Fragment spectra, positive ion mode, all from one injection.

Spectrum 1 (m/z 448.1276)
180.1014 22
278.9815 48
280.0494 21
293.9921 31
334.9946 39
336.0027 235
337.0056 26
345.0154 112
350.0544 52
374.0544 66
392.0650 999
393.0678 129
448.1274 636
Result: Likely metal adduct ion. (p = 0.50). Observed at 4.8 min.

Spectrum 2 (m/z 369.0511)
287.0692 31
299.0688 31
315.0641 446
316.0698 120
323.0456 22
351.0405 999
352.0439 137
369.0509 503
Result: Ion C20H14ClO5+, likely [M+H]+ of C20H13ClO5; structure open. (p = 0.78). Observed at 4.8 min.
Candidates for C20H13ClO5 [M+H]+, with the chance of each: Altertromin B, O=C1C=Cc2c3c4c(c(O)ccc4c4ccc(O)c1c24)C(O)C(Cl)C3O, p=34%; other, p=66%
Peak formulas, by exact mass: m/z 315.0641 C20H11O4+ loss of H3ClO; m/z 351.0405 C20H12ClO4+ loss of H2O; m/z 369.0509 C20H14ClO5+ precursor

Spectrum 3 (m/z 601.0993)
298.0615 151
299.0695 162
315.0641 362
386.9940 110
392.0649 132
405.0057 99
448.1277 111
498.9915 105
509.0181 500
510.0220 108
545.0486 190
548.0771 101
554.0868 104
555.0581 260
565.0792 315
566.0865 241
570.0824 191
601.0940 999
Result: Precursor loses 2 H2O to 565.0792, C2H6O to 555.0581. Observed at 4.8 min.

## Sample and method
MS platform: Q Exactive
Run type: standard
Extract: ethyl acetate
Material: altertoxin II
Method: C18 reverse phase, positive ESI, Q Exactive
Title: Chemical and Genetic Fungal Diversity
